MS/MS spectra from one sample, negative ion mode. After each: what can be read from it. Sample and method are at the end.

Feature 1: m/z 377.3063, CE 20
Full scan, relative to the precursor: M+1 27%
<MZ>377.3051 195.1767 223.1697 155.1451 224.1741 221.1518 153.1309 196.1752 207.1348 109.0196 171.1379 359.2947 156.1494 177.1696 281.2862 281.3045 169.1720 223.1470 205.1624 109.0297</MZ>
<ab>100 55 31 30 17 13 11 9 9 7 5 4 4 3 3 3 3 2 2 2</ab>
Composition C24H41O3-; not identified further. A better scan would help confirm this. It comes off at 340 s.

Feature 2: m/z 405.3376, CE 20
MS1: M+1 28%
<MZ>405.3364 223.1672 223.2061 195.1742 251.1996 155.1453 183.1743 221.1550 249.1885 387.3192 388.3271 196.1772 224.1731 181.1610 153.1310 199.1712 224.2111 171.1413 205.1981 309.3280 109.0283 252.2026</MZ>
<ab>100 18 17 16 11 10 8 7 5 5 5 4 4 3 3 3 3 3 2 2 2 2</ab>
Ion formula probably C26H45O3-. A better scan would help confirm this. It comes off at 347 s.

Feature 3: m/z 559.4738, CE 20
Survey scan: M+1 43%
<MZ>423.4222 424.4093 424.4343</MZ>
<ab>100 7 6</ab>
<label>"C28H55O2- (C8H8O2 lost)" "" ""</label>
Ion formula probably C36H63O4-. Likely class: Phenols. Confidence 0.78. It comes off at 342 s.
Chance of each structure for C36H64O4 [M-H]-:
0.14 CCCCCCCCCCCCCCCCCCCCCCCCCCCC(=O)OCCc1ccc(O)c(O)c1 (in silico)
0.86 not listed

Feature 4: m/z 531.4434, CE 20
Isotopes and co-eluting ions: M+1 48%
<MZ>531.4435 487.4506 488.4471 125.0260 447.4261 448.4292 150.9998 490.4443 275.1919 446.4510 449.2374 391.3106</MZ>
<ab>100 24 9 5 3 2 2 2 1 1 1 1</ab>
<label>"precursor" "C33H59O2- (CO2 lost)" "" "" "" "" "" "" "" "" "" ""</label>
C34H59O4-; most likely C34H60O4 as [M-H]-. No structure assigned. A better scan would help confirm this. Confidence 0.84. It comes off at 341 s.

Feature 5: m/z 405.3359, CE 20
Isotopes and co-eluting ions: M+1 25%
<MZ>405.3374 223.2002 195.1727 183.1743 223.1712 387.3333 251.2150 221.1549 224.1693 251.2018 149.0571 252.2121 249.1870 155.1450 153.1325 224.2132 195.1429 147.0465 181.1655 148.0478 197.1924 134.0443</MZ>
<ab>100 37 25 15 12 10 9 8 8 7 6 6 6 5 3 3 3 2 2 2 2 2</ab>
Ion formula probably C26H45O3-. A better scan would help confirm this. It comes off at 345 s.

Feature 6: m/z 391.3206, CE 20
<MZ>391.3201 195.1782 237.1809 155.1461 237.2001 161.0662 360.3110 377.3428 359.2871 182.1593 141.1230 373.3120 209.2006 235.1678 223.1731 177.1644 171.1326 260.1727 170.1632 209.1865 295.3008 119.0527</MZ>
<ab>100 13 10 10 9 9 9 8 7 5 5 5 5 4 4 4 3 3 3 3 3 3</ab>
Composition C25H43O3-; not identified further. A better scan would help confirm this. It comes off at 341 s.

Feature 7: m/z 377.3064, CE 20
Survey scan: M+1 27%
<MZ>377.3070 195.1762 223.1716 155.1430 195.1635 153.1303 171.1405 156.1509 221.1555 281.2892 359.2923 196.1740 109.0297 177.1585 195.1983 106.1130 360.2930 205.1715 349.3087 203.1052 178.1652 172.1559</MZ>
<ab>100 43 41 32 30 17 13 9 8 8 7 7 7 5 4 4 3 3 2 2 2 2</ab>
Ion formula probably C24H41O3-. A better scan would help confirm this. It comes off at 342 s.

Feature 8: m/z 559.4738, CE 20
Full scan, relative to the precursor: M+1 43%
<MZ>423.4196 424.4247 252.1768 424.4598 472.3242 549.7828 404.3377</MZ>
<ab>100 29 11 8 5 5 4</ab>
<label>"C28H55O2- (C8H8O2 lost)" "" "" "" "" "" ""</label>
Ion formula probably C36H63O4-. A better scan would help confirm this. Confidence 0.76. It comes off at 344 s.
Chance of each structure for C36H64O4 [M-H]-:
0.10 CCCCCCCCCCCCCCCCCCCCCCCCCCCC(=O)OCCc1ccc(O)c(O)c1 (in silico)
0.90 not listed

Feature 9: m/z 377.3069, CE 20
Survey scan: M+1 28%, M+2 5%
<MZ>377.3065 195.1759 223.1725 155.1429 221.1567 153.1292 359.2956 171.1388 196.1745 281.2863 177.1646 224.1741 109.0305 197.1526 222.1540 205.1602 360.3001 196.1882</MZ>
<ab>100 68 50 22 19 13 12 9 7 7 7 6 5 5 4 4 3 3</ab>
<label>"precursor" "C13H23O- (C11H18O2 lost)" "" "C10H19O-" "" "C10H17O-" "C24H39O2- (H2O lost)" "C10H19O2-" "" "C19H37O- (C5H4O2 lost)" "C13H21-" "" "" "" "" "C14H21O- (C10H20O2 lost)" "" ""</label>
Ion formula probably C24H41O3-. A better scan would help confirm this. Confidence 0.84. It comes off at 348 s.

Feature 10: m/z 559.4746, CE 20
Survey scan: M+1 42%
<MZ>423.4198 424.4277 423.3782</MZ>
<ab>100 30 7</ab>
<label>"C28H55O2- (C8H8O2 lost)" "" ""</label>
C36H63O4-; most likely C36H64O4 as [M-H]-. No structure assigned. Likely class: Phenols. Confidence 0.86. It comes off at 341 s.
Chance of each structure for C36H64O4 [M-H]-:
0.23 CCCCCCCCCCCCCCCCCCCCCCCCCCCC(=O)OCCc1ccc(O)c(O)c1 (in silico)
0.77 not listed

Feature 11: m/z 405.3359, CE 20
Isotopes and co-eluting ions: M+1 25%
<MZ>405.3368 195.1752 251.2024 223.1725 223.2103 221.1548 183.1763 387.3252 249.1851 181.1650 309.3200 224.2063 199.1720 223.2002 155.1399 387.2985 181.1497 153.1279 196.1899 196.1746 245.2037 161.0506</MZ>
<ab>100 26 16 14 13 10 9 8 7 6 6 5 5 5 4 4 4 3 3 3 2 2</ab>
<label>"precursor" "C13H23O-" "C16H27O2- (C10H18O lost)" "" "" "C14H21O2- (C12H24O lost)" "C12H23O-" "C26H43O2- (H2O lost)" "C16H25O2- (C10H20O lost)" "" "" "" "" "" "" "" "" "C10H17O-" "" "" "" ""</label>
Ion formula probably C26H45O3-. A better scan would help confirm this. Confidence 0.80. It comes off at 346 s.

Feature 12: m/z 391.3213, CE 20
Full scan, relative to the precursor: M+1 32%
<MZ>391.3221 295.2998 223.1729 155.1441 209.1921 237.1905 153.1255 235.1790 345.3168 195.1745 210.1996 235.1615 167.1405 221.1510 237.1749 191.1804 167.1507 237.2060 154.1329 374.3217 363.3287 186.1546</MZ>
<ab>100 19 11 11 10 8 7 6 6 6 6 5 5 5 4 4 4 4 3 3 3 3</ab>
Ion formula probably C25H43O3-. It comes off at 339 s.

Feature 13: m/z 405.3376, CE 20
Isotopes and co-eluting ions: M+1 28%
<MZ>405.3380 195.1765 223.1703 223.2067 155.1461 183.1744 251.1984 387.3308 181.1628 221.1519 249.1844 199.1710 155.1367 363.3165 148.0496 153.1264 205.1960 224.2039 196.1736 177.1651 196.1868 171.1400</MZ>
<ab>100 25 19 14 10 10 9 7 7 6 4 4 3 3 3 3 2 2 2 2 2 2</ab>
Ion formula probably C26H45O3-. A better scan would help confirm this. It comes off at 346 s.

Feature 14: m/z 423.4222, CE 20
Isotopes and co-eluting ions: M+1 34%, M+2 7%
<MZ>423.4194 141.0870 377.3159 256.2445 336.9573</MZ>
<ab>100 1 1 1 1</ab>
Ion formula probably C28H55O2-. A better scan would help confirm this. It comes off at 347 s.

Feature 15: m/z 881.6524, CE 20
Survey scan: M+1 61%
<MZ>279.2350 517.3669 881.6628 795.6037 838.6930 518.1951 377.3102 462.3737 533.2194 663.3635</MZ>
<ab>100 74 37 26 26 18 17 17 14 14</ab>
Ion formula probably C54H89O9-. It comes off at 341 s.

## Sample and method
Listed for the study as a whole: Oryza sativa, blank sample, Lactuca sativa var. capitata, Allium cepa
Mass spectrometer: Waters Xevo G2 Q-Tof
Sample: tissue: shoot system; organism: Houttuynia cordata
Dataset: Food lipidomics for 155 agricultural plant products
